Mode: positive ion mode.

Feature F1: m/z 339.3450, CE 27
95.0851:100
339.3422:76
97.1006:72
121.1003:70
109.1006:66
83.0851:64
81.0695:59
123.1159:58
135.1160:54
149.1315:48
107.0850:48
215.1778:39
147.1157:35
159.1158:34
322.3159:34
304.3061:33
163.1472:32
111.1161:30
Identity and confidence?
A weak lead: FA 22:1 amide, C22H43NO, [M+H]+. What was isolated is the M+1 isotope of that ion. The spectrum may be mixed. RT = 7.6 min

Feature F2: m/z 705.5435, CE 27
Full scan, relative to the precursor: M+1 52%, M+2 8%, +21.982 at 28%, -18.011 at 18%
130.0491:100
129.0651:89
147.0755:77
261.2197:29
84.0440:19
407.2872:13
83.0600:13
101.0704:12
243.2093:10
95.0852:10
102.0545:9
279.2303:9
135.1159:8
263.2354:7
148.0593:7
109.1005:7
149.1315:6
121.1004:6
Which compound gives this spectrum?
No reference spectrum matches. No formula scored well. By mass alone: 149.1315 C11H17+, 147.0755 C5H11N2O3+, 135.1159 C10H15+, 130.0491 C5H8NO3+, 129.0651 C5H9N2O2+, 121.1004 C9H13+, 109.1005 C8H13+, 102.0545 C4H8NO2+, 101.0704 C4H9N2O+, 95.0852 C7H11+, 84.0440 C4H6NO+, 83.0600 C4H7N2+. RT = 7.6 min

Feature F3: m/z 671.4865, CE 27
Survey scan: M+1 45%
671.4816:100 [C39H68NaO7+ (precursor)]
319.2226:8 [C18H32NaO3+]
375.2483:7 [C21H36NaO4+]
317.2060:3 [C18H30NaO3+]
95.0849:3 [C7H11+]
81.0692:2 [C6H9+]
293.2455:2 [C19H33O2+]
294.2486:2
319.2970:2 [C22H39O+]
600.5003:2
335.2180:2 [C18H32NaO4+]
337.2326:2 [C18H34NaO4+]
109.1003:2 [C8H13+]
123.1160:1 [C9H15+]
336.3239:1
135.1158:1 [C10H15+]
338.2741:1
184.0715:1 [C9H12O4+•]
Best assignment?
Ion formula probably C39H68NaO7+. RT = 7.6 min

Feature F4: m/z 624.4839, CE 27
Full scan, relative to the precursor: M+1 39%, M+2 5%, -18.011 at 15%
279.2299:100 [C18H31O2+]
95.0851:61 [C7H11+]
81.0695:58 [C6H9+]
226.9498:46
277.2147:33 [C18H29O2+]
109.1005:31 [C8H13+]
294.9044:30
216.9214:28
137.1316:26 [C10H17+]
123.1160:25 [C9H15+]
107.0848:24 [C8H11+]
133.1003:23 [C10H13+]
121.1002:20 [C9H13+]
161.1312:20 [C12H17+]
173.1314:20 [C13H17+]
125.0952:19 [C8H13O+]
97.1006:18 [C7H13+]
149.1313:18 [C11H17+]
What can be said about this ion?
Ion formula probably C36H66NO7+. RT = 7.6 min.
Ranked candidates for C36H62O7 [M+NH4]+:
- CCCCCC1OC1CC=CCCCCCCCC(=O)OOOC(=O)CCCCCCCC=CCC1OC1CCCCC (in silico), p=0.12
- not listed, p=0.88

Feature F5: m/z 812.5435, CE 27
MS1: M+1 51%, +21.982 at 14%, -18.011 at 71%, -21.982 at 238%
184.0722:100 [C5H15NO4P+]
629.4709:38 [C32H70O9P+ loss of C12H9NO]
753.4622:15
812.5398:5 [C44H79NO10P+ (precursor)]
86.0961:5 [C5H12N+]
681.8885:1
153.0235:1
257.1109:1
440.2768:1
133.9801:1
Best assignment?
[M+H]+ of C44H78NO10P; a weak lead is CCCCCC=CCC1OC1CCCCCCCC(=O)OC(COC(=O)CCCCCCCCc1oc(CCC)c(C)c1C)COP(=O)([O-])OCC[N+](C)(C)C or something close to it. Class: Glycerophospholipids. RT = 7.6 min

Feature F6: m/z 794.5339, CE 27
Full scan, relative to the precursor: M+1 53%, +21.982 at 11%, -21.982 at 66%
184.0722:100 [C5H15NO4P+]
611.4600:14 [C32H68O8P+ loss of C12H9NO]
794.5325:6 [C44H77NO9P+ (precursor)]
735.4552:4
185.0759:4
86.0958:3
136.0257:2
407.2153:2
86.9718:2
561.3676:2
407.1721:2
183.9484:2
653.4768:1
124.9992:1
210.9867:1
601.6331:1
574.4482:1
131.1700:1
Which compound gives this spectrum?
Probably PC 36:6;O, C44H76NO9P, as [M+H]+. RT = 7.6 min

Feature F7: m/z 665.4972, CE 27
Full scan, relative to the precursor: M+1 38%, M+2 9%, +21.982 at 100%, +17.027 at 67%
665.4905:100 [C37H70NaO8+ (precursor)]
353.2276:12 [C18H34NaO5+]
409.2534:12 [C21H38NaO6+]
306.8497:3
89.0590:1
410.1185:1
409.2240:1
240.8663:1
630.4752:1
613.3248:1
277.2134:1
517.8189:1
349.3741:1
81.8749:1
158.8289:1
131.9335:1
142.9482:1
Which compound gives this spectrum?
Ion formula probably C37H70NaO8+. RT = 7.6 min

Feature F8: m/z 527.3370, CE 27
133.1004:100 [C10H13+]
133.0853:31
89.0593:23
177.1112:12
168.9991:8
147.0795:7 [C10H11O+]
142.9374:5
328.2033:4
124.0800:4
87.0437:4
327.1995:4
153.0903:4
91.0537:3
134.0882:3
117.0901:3
221.1371:3
480.1929:2
102.0671:2
What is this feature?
Ion C32H47O6+, likely [M+H]+ of C32H46O6; structure open. The spectrum may be mixed. RT = 7.6 min

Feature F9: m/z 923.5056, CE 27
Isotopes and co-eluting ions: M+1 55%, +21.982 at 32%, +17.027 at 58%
337.2712:100 [C21H37O3+]
335.2556:88 [C21H35O3+]
148.8403:12
95.0851:9 [C7H11+]
81.0693:8 [C6H9+]
148.8527:8
109.1004:6 [C8H13+]
148.8318:6
148.8628:5
571.3766:5
373.2213:5 [C19H33O7+]
752.6467:5
581.9401:5
601.8448:5
107.0849:5 [C8H11+]
121.1003:4 [C9H13+]
344.8261:4
342.9546:4
Annotation?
Ion C45H81O15P2+, likely [M+H]+ of C45H80O15P2; structure open. Class: Glycerophospholipids. RT = 7.6 min.
Ranked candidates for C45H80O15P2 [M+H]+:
- CCC=CC=CC=CCCCCCCCCCC(=O)OCC(O)COP(=O)(O)OCC(O)COP(=O)(O)OCC(O)COC(=O)CCCCCCCCC=CC=CCCCCC, p=0.30
- not listed, p=0.70

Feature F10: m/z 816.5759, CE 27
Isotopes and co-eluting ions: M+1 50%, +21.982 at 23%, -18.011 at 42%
184.0721:100 [C5H15NO4P+]
86.0960:3
124.9991:2
816.5714:1 [C44H83NO10P+ (precursor)]
104.1063:1
798.5588:1
Identity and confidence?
Ion formula probably C44H83NO10P+. Class: Glycerophospholipids. RT = 7.6 min

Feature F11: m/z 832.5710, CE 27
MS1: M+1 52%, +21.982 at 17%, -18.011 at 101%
184.0721:100 [C5H15NO4P+]
86.0959:3
124.9990:2
104.1063:2
832.5661:1 [C44H83NO11P+ (precursor)]
Annotation?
Ion formula probably C44H83NO11P+. Class: Glycerophospholipids. RT = 7.6 min

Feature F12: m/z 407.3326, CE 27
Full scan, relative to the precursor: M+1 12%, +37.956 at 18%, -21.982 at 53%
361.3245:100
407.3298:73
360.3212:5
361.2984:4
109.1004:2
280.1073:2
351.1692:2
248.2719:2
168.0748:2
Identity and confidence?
Composition C23H45NNaO3+; not identified further. What was isolated is the M+1 isotope of that ion. RT = 7.6 min

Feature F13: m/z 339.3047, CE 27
339.3032:100 [C25H39+ (precursor)]
95.0851:44 [C7H11+]
81.0695:43 [C6H9+]
109.1007:35 [C8H13+]
121.1006:35 [C9H13+]
107.0849:33 [C8H11+]
97.1007:31 [C7H13+]
135.1162:31 [C10H15+]
304.3055:29
83.0851:28 [C6H11+]
149.1315:27 [C11H17+ loss of C14H22]
123.1160:24 [C9H15+]
111.1161:20 [C8H15+]
93.0692:20 [C7H9+]
163.1469:18 [C12H19+ loss of C13H20]
322.3166:18
100.0750:16
189.1625:16 [C14H21+ loss of C11H18]
What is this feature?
Ion formula probably C25H39+. The spectrum may be mixed. RT = 7.6 min.
Ranked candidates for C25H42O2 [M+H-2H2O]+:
- CC(=CCCC(C)C1CCC2(C)CC3(O)C(C)CCC3C(C)=CCC12)CO, p=0.11
- CC(=CCCC(C)C1(O)CCC(C)=CCC=C(C)CCC=C(C)CC1)CO, p=0.04
- not listed, p=0.85

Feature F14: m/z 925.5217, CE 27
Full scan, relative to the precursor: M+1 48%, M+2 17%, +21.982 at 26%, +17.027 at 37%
337.2712:100 [C21H37O3+]
81.0696:4
95.0850:3
109.1006:3
121.1006:2
263.2352:2
107.0849:2
97.1007:2
123.1158:1
83.0849:1
133.1001:1
161.1312:1
135.1159:1
93.0691:1
Identity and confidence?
[M+H]+ of C45H82O15P2; probably DLCL 36:4, CCCCCC=CC=CCCCCCCCCC(=O)OCC(O)COP(=O)(O)OCC(O)COP(=O)(O)OCC(O)COC(=O)CCCCCCCCC=CC=CCCCCC or a near isomer. Class: Glycerophospholipids. RT = 7.6 min.
Ranked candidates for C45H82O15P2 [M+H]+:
- DLCL 36:4, CCCCCC=CC=CCCCCCCCCC(=O)OCC(O)COP(=O)(O)OCC(O)COP(=O)(O)OCC(O)COC(=O)CCCCCCCCC=CC=CCCCCC, p=0.40
- not listed, p=0.60

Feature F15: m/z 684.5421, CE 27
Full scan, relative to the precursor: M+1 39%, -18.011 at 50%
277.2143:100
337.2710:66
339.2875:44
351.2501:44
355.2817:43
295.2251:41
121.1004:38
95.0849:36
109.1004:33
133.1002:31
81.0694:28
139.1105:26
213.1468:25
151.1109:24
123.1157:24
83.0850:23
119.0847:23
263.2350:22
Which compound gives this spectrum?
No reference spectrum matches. Tentative formulas, best first: C39H74NO8+, score 0.80. Under C39H74NO8+: fragment formulas: 355.2817 C21H39O4+, 351.2501 C21H35O4+, 339.2875 C21H39O3+, 337.2710 C21H37O3+, 295.2251 C18H31O3+, 277.2143 C18H29O2+, 263.2350 C18H31O+, 213.1468 C12H21O3+, 151.1109 C10H15O+, 139.1105 C9H15O+, 133.1002 C10H13+, 123.1157 C9H15+, 121.1004 C9H13+, 119.0847 C9H11+, 109.1004 C8H13+, 95.0849 C7H11+, 83.0850 C6H11+, 81.0694 C6H9+. RT = 7.6 min

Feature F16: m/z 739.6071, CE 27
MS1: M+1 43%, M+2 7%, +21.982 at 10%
381.2949:100 [C21H42NaO4+]
671.4818:4
381.3240:2
132.1717:1
481.8929:1
88.0568:1
449.4618:1
556.5417:1
455.9665:1
164.1562:1
Best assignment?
Ion formula probably C42H84NaO8+. RT = 7.6 min

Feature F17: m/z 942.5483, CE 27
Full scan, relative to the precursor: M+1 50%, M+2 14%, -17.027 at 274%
337.2713:100 [C21H37O3+]
95.0850:3
81.0692:2
123.1158:2
263.2351:1
Which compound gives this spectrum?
Ion formula probably C45H86NO15P2+. This ion alone may not settle the call. RT = 7.6 min

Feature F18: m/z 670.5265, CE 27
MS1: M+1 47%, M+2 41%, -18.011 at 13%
293.2457:100 [C19H33O2+]
81.0695:82 [C6H9+]
95.0851:80 [C7H11+]
337.2715:58 [C21H37O3+]
109.1002:47 [C8H13+]
161.1311:45 [C12H17+]
261.2195:43 [C18H29O+]
243.2086:39 [C18H27+]
123.1159:38 [C9H15+]
137.1315:38 [C10H17+]
317.2062:32
318.2099:32
277.2140:31 [C18H29O2+]
617.5082:28
184.0721:28 [C9H12O4+•]
121.1005:26 [C9H13+]
139.1107:25 [C9H15O+]
557.0456:23
Best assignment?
Ion formula probably C38H72NO8+. RT = 7.6 min

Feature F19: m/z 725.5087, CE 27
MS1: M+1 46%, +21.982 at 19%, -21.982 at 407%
725.5031:100 [C41H70N2NaO7+ (precursor)]
129.0651:34 [C5H9N2O2+]
279.2298:32 [C18H31O2+]
147.0755:22 [C5H11N2O3+]
130.0490:15 [C5H8NO3+]
296.2556:12 [C18H34NO2+]
407.2878:9 [C23H39N2O4+]
425.2986:9
261.2198:9 [C18H29O+]
148.8441:8
408.2719:8 [C23H38NO5+]
445.2648:6 [C23H38N2NaO5+]
380.2773:6 [C22H38NO4+]
84.0439:6 [C4H6NO+]
102.0543:6 [C4H8NO2+]
148.8546:5
243.2096:5 [C18H27+]
148.8651:5
What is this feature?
Ion C41H70N2NaO7+, likely [M+Na]+ of C41H70N2O7; structure open. This scan alone may not settle the call. RT = 7.7 min

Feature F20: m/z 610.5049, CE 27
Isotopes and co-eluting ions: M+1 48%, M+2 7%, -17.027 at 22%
277.2142:100 [C18H29O2+]
279.2299:85 [C18H31O2+]
295.2244:48 [C18H31O3+]
95.0850:26 [C7H11+]
109.1005:18 [C8H13+]
81.0692:16 [C6H9+]
121.1004:15 [C9H13+]
161.1314:15 [C12H17+]
263.2353:13 [C18H31O+]
575.4649:12 [C36H63O5+ loss of H2O + NH3]
149.1314:11 [C11H17+]
135.1160:10 [C10H15+]
137.1316:10 [C10H17+]
261.2191:10 [C18H29O+]
123.1160:10 [C9H15+]
259.2041:10 [C18H27O+]
155.1055:9 [C9H15O2+]
147.1157:9 [C11H15+]
Which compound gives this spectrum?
Ion C36H68NO6+, likely [M+NH4]+ of C36H64O6; structure open. RT = 7.7 min

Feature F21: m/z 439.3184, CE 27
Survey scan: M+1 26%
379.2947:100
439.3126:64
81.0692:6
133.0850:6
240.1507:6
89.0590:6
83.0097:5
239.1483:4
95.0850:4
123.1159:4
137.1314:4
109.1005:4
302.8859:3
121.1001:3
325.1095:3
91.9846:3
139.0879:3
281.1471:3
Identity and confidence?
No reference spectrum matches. Tentative formulas, best first: C22H48O6P+, score 0.78; C27H44NaO3+, score 0.08; C24H43N2O5+, score 0.08. Top candidate: [M+H]+ of C22H47O6P. Under C22H48O6P+: fragments: 379.2947 C20H44O4P+, 137.1314 C10H17+, 123.1159 C9H15+, 95.0850 C7H11+, 81.0692 C6H9+. Neutral losses: C2H4O2 to 379.2947. RT = 7.7 min

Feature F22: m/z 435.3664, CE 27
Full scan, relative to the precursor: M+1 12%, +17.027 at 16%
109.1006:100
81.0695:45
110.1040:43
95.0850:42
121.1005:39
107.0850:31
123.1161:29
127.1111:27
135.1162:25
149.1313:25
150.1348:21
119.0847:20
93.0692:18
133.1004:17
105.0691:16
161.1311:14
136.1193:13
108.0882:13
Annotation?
Ion C27H48NO3+, likely [M+NH4]+ of C27H44O3; structure open. What was isolated is the M+1 isotope of that ion. RT = 7.7 min

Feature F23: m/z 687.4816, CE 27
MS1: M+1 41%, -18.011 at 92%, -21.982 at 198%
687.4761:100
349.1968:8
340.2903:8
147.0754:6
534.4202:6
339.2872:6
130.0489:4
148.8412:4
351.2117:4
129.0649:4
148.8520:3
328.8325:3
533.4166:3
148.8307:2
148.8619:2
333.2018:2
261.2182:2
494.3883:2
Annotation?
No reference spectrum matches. No formula scored well. By mass alone: 147.0754 C5H11N2O3+, 130.0489 C5H8NO3+, 129.0649 C5H9N2O2+. RT = 7.7 min

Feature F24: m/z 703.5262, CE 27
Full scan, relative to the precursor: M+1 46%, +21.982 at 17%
129.0651:100 [C5H9N2O2+]
130.0491:84 [C5H8NO3+]
147.0755:84 [C5H11N2O3+]
277.2144:57 [C18H29O2+]
259.2039:43 [C18H27O+]
84.0439:33 [C4H6NO+]
102.0545:22 [C4H8NO2+]
294.2408:19 [C18H32NO2+]
89.0591:18
241.1930:17 [C18H25+]
133.0850:16
101.0703:15 [C4H9N2O+]
135.1159:15 [C10H15+]
133.1004:13 [C10H13+]
147.1158:11 [C11H15+]
83.0600:10 [C4H7N2+]
276.2305:9 [C18H30NO+]
378.2616:9 [C22H36NO4+]
Annotation?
Ion formula probably C41H71N2O7+. This ion alone may not settle the call. RT = 7.7 min

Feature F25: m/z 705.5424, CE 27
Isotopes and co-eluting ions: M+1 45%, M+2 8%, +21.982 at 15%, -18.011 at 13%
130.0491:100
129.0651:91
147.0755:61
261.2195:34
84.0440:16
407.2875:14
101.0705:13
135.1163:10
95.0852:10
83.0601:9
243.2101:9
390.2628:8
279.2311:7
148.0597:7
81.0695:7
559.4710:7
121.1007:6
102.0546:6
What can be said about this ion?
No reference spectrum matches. No formula scored well. By mass alone: 148.0597 C5H10NO4+, 147.0755 C5H11N2O3+, 135.1163 C10H15+, 130.0491 C5H8NO3+, 129.0651 C5H9N2O2+, 121.1007 C9H13+, 102.0546 C4H8NO2+, 101.0705 C4H9N2O+, 95.0852 C7H11+, 84.0440 C4H6NO+, 83.0601 C4H7N2+, 81.0695 C6H9+. RT = 7.7 min

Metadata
Organism or sample type: Helicoverpa armigera
Acquired on: Thermo Fusion Tribrid Orbitrap
Study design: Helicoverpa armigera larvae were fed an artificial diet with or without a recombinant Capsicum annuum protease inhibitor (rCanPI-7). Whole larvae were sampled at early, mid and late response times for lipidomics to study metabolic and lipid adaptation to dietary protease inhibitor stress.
Medium: artificial diet
Time: early response (0.5-6 h)
Material: whole larvae
Treatment: artificial diet (control)
Method: positive mode
Title: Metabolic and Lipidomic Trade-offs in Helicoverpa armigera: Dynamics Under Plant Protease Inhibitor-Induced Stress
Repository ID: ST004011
